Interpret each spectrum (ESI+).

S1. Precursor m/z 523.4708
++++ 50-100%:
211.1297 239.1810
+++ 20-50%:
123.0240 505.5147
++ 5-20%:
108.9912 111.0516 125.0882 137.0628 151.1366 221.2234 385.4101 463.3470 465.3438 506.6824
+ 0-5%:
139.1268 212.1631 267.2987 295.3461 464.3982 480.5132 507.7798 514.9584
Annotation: The ion is C33H63O4+. A better scan would help confirm this. Elutes at 71.8 min.

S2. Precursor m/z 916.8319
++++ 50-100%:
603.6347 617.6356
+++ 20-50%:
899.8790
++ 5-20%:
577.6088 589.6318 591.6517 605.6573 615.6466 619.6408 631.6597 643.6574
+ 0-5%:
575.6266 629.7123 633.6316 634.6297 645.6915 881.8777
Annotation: Ion formula probably C58H110NO6+. A better scan would help confirm this. Elutes at 71.7 min.

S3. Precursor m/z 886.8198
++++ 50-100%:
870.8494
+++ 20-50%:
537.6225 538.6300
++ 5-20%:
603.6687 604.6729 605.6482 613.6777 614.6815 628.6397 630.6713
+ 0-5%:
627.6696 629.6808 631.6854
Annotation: Ion formula probably C57H108NO5+. A better scan would help confirm this. Some main peaks are unassigned, so the spectrum may be mixed. Elutes at 72.2 min.

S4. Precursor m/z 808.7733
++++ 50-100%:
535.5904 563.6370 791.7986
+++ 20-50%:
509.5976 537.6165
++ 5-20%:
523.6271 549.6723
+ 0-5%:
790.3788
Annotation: Ion formula probably C51H102NO5+. A better scan would help confirm this. Elutes at 71.7 min.

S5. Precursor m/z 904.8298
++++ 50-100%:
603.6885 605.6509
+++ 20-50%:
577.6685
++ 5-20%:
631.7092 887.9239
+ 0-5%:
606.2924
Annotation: Ion formula probably C57H110NO6+. A better scan would help confirm this. Elutes at 71.9 min.

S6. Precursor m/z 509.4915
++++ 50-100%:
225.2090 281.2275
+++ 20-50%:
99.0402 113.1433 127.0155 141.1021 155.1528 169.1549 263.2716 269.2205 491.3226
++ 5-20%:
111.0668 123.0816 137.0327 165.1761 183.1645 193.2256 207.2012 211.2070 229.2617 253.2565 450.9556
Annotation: Ion formula probably C33H65O3+. A better scan would help confirm this. Some main peaks are unassigned, so the spectrum may be mixed. Elutes at 71.7 min.

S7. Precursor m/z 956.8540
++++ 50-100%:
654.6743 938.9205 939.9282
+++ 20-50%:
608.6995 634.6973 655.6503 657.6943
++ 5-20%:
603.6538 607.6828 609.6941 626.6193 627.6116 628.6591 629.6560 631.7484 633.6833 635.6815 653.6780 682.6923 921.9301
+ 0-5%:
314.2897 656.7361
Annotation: Ion formula probably C61H112NO6+. The selected precursor is its M+2 isotope peak. Elutes at 71.9 min.

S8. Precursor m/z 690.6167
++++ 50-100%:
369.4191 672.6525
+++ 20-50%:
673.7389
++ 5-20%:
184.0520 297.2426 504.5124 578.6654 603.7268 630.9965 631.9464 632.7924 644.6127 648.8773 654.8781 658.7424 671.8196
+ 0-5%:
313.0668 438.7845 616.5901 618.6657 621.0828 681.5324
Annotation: Ion formula probably C47H80NO2+. A better scan would help confirm this. Elutes at 72.2 min.

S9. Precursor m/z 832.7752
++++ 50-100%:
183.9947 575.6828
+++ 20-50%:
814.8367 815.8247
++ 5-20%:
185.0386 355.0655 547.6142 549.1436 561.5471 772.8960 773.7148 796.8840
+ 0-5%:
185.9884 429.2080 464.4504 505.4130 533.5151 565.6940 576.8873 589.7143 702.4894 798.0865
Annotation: Ion formula probably C53H102NO5+. A better scan would help confirm this. Elutes at 71.7 min.

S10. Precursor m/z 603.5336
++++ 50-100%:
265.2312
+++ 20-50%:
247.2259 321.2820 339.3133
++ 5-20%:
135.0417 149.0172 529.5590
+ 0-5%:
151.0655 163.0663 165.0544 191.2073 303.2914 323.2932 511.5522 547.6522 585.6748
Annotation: Ion formula probably C39H71O4+. Elutes at 71.9 min.

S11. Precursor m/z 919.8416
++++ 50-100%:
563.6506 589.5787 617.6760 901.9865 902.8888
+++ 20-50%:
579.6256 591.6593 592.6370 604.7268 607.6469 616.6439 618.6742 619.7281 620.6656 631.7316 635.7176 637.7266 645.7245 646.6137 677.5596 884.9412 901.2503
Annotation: Ion formula probably C57H111N2O6+. This ion alone may not settle the call. Elutes at 71.9 min.

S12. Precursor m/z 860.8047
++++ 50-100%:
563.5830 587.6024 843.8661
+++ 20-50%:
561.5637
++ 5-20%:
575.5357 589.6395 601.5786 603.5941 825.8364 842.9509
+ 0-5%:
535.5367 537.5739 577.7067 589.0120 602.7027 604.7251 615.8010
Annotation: Ion formula probably C55H106NO5+. A better scan would help confirm this. Elutes at 71.9 min.

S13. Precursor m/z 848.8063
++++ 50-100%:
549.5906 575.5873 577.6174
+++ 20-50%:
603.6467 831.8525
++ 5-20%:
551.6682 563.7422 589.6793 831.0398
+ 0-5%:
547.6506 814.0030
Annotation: Ion formula probably C54H106NO5+. A better scan would help confirm this. Elutes at 72.1 min.

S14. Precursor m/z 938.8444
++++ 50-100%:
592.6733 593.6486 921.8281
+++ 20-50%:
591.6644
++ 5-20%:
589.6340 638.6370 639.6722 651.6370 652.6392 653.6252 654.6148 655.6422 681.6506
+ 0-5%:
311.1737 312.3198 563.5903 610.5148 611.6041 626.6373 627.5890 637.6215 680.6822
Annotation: Ion formula probably C61H110NO5+. The selected precursor is its M+2 isotope peak. (p = 0.64). Elutes at 72.1 min.

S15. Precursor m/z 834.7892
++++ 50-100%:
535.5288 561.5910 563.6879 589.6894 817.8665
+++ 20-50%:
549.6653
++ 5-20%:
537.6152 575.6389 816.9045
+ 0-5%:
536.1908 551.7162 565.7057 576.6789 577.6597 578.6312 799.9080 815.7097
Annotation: Ion formula probably C53H104NO5+. A better scan would help confirm this. Elutes at 71.7 min.

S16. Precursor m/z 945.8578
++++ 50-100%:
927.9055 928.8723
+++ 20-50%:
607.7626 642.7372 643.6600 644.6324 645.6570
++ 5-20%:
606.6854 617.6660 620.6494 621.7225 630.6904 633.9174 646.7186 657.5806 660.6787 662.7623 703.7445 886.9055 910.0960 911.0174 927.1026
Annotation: Ion formula probably C59H113N2O6+. This ion alone may not settle the call. Elutes at 71.9 min.

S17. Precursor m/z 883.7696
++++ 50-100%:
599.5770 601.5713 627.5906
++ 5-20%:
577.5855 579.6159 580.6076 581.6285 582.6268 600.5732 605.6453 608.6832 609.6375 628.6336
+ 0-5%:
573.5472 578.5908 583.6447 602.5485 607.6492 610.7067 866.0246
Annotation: C55H104NaO6+; most likely C55H104O6 as [M+Na]+. No structure assigned. A better scan would help confirm this. (p = 0.92). Elutes at 72.0 min.
Fragment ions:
  573.5472 C35H73O5+
  599.5770 C41H75O2+
  627.5906 C39H79O5+

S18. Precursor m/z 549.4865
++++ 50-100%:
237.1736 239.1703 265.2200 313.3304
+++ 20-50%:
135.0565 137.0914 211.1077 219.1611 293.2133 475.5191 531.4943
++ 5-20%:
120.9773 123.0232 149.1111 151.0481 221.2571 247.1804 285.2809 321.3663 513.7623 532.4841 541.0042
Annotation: The ion is C35H65O4+. A better scan would help confirm this. Elutes at 71.8 min.

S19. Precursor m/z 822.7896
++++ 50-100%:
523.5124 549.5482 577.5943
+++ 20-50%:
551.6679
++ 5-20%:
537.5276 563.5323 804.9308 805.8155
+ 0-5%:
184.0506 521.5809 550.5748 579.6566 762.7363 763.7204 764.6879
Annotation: Ion formula probably C52H104NO5+. A better scan would help confirm this. Elutes at 72.1 min.

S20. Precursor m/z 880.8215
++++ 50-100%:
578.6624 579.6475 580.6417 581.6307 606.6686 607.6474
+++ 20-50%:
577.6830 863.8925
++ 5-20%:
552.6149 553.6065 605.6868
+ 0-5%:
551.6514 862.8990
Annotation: Ion formula probably C55H108NO6+. The selected precursor is its M+2 isotope peak. Elutes at 71.8 min.

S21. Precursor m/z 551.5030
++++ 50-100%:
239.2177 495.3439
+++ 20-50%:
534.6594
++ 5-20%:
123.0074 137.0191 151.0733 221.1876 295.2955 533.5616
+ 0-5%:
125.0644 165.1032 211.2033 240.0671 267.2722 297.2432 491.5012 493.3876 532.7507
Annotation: The ion is C35H67O4+. A better scan would help confirm this. Elutes at 72.2 min.

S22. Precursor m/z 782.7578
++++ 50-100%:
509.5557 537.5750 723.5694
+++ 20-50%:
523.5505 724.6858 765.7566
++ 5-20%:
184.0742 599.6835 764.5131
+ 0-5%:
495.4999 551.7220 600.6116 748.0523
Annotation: Ion formula probably C49H100NO5+. A better scan would help confirm this. Elutes at 71.7 min.

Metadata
Source: Homo sapiens
Instrument: LTQ Orbitrap Velos
Method: lipidomics, positive mode
Time: 7 hours
Treatment: MERS-CoV expressing RFP infection
Material: Calu-3 2B4 cells
Dataset: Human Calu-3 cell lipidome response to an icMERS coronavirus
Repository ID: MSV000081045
